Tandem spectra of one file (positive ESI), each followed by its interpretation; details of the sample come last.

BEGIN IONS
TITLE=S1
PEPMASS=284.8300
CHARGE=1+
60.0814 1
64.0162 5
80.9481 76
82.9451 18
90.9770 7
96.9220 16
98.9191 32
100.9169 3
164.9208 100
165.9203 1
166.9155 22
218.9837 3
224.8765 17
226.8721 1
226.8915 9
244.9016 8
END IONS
Likely inorganic or metal-containing ion. (p = 0.65). Observed at 16 s.

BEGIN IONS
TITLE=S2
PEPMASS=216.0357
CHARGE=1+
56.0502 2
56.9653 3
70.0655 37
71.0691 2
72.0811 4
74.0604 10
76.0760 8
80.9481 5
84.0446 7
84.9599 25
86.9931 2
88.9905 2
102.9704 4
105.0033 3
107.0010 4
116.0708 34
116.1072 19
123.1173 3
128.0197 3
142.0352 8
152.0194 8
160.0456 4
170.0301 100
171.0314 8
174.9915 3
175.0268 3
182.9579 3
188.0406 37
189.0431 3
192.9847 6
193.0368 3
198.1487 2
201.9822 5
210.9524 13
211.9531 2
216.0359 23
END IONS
Mass differences fit CO to 188.0406, CH2O2 to 170.0301. Observed at 22 s.

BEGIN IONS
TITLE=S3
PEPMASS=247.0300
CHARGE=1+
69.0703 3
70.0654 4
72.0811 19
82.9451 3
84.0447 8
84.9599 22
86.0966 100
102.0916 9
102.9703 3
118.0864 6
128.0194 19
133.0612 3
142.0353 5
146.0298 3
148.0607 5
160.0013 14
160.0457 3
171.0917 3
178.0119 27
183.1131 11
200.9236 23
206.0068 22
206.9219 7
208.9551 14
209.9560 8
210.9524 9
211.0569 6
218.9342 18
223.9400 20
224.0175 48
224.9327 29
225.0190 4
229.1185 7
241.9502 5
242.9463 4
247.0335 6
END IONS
No annotation. Observed at 22 s.

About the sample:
Source given for the study: environmental samples
Instrument: Q Exactive
Preparation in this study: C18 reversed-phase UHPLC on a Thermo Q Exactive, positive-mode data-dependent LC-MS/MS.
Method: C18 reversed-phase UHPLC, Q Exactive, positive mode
Project: EMP 500 Metabolomics
